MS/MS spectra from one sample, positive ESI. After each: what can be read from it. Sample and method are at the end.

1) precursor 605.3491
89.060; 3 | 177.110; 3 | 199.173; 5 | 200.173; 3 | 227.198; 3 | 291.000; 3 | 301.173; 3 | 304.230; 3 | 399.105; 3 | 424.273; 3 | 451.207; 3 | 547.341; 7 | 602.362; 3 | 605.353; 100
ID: Composition C28H54NaO12+; not identified further. This scan alone may not settle the call. RT = 5.6 min

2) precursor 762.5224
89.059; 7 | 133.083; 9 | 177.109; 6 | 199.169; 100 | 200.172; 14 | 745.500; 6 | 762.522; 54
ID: Tentatively CCCCCCCCCC(=O)OCCOCCOCCOCCOCCOCCOCCOCCOCCOCCOCCOCCOCCO (C36H72O15, [M+NH4]+). Another ion of the same compound would help confirm this. Confidence 0.58. RT = 5.6 min

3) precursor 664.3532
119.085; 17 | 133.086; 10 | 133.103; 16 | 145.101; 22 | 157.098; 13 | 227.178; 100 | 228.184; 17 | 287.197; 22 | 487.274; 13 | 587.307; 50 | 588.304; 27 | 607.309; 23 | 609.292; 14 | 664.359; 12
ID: Tentative composition C31H54NO14+. Another ion of the same compound would help confirm this. Confidence 0.78. RT = 5.8 min

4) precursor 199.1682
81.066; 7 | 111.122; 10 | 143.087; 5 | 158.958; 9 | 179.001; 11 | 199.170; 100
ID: Composition C12H23O2+; not identified further. This scan alone may not settle the call. RT = 5.5 min

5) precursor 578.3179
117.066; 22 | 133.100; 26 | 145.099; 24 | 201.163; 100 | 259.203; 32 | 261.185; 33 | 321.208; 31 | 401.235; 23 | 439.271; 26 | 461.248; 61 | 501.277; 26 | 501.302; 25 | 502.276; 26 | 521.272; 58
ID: Tentative composition C27H48NO12+. This scan alone may not settle the call. Confidence 0.79. RT = 5.5 min

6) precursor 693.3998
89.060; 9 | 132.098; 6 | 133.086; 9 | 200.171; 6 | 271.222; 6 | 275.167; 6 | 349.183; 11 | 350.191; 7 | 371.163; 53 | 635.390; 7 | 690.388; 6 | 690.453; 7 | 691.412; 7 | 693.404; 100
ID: Tentative composition C32H62NaO14+. Another ion of the same compound would help confirm this. RT = 5.7 min

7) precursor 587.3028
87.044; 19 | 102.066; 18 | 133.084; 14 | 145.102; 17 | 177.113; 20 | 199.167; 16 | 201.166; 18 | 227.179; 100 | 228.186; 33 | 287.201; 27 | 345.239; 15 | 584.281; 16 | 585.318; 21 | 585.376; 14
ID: Tentative composition C29H47O12+. This scan alone may not settle the call. Confidence 0.74. RT = 5.8 min

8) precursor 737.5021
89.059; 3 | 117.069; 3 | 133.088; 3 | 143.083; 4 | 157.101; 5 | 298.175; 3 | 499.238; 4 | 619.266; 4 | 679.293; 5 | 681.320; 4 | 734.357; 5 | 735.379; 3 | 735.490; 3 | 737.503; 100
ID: Tentative composition C36H74NaO13+. Another ion of the same compound would help confirm this. RT = 5.5 min

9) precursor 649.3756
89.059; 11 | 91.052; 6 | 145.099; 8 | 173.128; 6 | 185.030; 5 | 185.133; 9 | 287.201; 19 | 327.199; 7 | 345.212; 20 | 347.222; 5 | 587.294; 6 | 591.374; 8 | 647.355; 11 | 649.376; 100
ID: Tentative composition C30H58NaO13+. This scan alone may not settle the call. RT = 5.7 min

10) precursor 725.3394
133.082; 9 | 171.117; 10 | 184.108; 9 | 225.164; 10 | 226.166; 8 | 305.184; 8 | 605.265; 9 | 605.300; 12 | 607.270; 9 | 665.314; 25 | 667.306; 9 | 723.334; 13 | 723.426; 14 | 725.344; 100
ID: Neutral losses: C2H4O2 to 665.314. Low-mass fragments fit 171.117 C13H15+. Formula: undetermined. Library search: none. RT = 5.5 min

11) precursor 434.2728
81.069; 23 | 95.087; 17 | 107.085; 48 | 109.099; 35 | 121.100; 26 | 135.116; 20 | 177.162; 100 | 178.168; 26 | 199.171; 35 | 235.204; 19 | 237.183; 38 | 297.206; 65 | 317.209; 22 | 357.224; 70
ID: Likely formula C21H36O8 ([M+NH4]+, ion C21H40NO8+). This scan alone may not settle the call. Confidence 0.76. RT = 5.7 min

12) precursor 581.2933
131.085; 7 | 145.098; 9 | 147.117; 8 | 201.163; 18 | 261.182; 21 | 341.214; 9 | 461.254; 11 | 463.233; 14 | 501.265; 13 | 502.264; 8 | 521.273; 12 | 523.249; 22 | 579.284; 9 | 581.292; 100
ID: Neutral losses: C2H4O2 to 521.273. Fragment formulas: 523.249 C25H40NaO10+, 463.233 C25H35O8+, 261.182 C15H26NaO2+, 201.163 C15H21+. Tentative composition C28H46NaO11+. Confidence 0.52. RT = 5.5 min

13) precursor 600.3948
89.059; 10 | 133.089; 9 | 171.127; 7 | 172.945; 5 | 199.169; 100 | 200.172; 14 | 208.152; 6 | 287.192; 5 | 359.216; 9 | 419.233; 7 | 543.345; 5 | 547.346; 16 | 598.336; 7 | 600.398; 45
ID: Fragments: 547.346 C28H51O10+, 199.169 C12H23O2+. Tentative composition C28H58NO12+. Confidence 0.63. RT = 5.6 min

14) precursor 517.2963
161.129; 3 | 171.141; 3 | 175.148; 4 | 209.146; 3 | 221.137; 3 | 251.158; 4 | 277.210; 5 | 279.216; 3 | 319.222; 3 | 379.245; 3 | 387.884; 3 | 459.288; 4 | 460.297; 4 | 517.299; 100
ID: Tentative composition C24H46NaO10+. Another ion of the same compound would help confirm this. RT = 5.7 min

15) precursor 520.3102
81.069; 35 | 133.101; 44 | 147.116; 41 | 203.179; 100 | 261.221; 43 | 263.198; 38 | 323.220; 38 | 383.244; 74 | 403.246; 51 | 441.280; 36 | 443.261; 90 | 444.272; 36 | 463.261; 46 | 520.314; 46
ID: Composition C25H46NO10+; not identified further. This scan alone may not settle the call. Confidence 0.94. RT = 5.8 min

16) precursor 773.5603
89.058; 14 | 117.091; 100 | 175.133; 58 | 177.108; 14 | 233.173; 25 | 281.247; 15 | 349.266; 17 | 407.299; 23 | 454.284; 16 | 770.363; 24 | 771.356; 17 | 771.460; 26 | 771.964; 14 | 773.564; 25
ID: Tentative composition C39H81O14+. This scan alone may not settle the call. RT = 5.8 min

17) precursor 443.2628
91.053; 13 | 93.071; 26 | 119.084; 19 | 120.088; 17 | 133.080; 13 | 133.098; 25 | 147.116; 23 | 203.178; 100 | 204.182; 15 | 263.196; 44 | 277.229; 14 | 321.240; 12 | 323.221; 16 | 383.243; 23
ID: Neutral losses: C2H4O2 to 383.243. Main product ions: 383.243 C21H35O6+, 147.116 C11H15+. Tentative composition C23H39O8+. RT = 5.8 min

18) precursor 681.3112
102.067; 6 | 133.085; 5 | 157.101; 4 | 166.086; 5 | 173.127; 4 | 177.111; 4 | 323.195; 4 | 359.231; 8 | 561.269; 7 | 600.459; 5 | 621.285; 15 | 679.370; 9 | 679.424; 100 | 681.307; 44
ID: Tentative composition C32H50NaO14+. This scan alone may not settle the call. Much of the strong signal is not assigned to this ion. RT = 5.7 min

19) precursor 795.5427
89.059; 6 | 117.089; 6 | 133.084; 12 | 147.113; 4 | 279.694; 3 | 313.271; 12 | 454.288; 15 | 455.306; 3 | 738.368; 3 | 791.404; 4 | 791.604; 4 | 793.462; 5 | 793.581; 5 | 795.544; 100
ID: Tentative composition C39H80NaO14+. Another ion of the same compound would help confirm this. RT = 5.8 min

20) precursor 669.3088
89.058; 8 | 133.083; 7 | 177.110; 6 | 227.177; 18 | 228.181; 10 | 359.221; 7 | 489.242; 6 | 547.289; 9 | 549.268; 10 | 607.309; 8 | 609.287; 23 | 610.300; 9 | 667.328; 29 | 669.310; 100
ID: Neutral losses: C2H4O2 to 609.287, C6H12O6 to 489.242. Assigned ions: 607.309 C30H48NaO11+, 489.242 C25H38NaO8+. Tentative composition C31H50NaO14+. Confidence 0.71. RT = 5.7 min

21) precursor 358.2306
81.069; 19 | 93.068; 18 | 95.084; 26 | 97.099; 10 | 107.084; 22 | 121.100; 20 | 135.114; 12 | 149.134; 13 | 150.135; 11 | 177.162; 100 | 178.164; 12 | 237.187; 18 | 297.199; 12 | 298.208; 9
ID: Low-mass fragments fit 107.084 C8H11+, 81.069 C6H9+. Formula: undetermined. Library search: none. RT = 5.7 min

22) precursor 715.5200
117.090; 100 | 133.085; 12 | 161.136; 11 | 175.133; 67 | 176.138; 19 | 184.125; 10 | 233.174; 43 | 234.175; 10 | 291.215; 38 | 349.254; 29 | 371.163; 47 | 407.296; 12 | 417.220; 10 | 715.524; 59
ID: Assigned ions: 291.215 C15H31O5+, 233.174 C12H25O4+, 175.133 C9H19O3+, 117.090 C6H13O2+. [M+H]+ of C36H74O13, probably PPG (12), CC(O)COC(C)COC(C)COC(C)COC(C)COC(C)COC(C)COC(C)COC(C)COC(C)COC(C)COC(C)CO. Confidence 0.83. RT = 5.6 min.
Possible structures for C36H74O13 [M+H]+ (probability): PPG (12), CC(O)COC(C)COC(C)COC(C)COC(C)COC(C)COC(C)COC(C)COC(C)COC(C)COC(C)COC(C)CO, p=0.83; other, p=0.17

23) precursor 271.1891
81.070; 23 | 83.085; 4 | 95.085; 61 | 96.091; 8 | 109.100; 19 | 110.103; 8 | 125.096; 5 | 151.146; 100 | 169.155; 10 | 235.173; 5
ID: Composition C15H27O4+; not identified further. This scan alone may not settle the call. RT = 5.6 min

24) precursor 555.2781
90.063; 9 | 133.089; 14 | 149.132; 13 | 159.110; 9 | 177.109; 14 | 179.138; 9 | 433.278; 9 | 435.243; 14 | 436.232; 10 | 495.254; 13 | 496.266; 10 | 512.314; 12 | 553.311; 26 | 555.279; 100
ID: Neutral losses: C2H4O2 to 495.254. Low-mass fragments fit 149.132 C11H17+. Formula: undetermined. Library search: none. RT = 5.8 min

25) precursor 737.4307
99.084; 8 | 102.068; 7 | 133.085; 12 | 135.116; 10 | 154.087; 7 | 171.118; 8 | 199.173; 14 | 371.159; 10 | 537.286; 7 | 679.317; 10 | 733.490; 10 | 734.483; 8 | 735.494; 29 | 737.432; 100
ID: Composition C34H66NaO15+; not identified further. Another ion of the same compound would help confirm this. RT = 5.7 min

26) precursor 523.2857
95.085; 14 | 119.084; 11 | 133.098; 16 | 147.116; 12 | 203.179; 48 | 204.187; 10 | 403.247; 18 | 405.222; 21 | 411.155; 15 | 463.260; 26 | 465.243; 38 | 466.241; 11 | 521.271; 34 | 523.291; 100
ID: Low-mass fragments fit 147.116 C11H15+, 95.085 C7H11+. Formula: undetermined. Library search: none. RT = 5.8 min

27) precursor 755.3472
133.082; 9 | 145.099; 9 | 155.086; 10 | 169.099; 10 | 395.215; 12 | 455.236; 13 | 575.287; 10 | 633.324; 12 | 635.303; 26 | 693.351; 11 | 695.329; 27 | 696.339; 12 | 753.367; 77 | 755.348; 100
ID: Tentative composition C35H56NaO16+. Another ion of the same compound would help confirm this. RT = 5.7 min

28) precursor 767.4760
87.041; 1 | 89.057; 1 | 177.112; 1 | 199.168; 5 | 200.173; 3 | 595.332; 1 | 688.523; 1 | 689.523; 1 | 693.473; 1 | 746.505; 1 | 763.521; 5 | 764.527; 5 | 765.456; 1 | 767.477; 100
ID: Neutral losses: C2H2O3 to 693.473. Peaks explained: 693.473 C34H70NaO12+, 595.332 C26H52NaO13+, 199.168 C12H23O2+. Tentative composition C36H72NaO15+. RT = 5.6 min

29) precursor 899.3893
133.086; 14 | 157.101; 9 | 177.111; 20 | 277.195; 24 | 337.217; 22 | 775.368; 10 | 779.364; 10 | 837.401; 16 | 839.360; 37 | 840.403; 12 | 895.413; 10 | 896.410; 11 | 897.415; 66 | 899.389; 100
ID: Tentative composition C41H64NaO20+. This scan alone may not settle the call. RT = 5.7 min

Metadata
Sample origin: Homo sapiens
MS platform: maXis impact HD
Preparation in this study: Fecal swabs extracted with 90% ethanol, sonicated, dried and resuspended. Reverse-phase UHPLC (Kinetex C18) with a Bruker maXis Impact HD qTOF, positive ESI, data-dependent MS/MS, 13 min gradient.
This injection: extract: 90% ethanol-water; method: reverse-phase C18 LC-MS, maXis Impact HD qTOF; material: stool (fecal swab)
Dataset: American Gut Phase 1 - Metabolomics
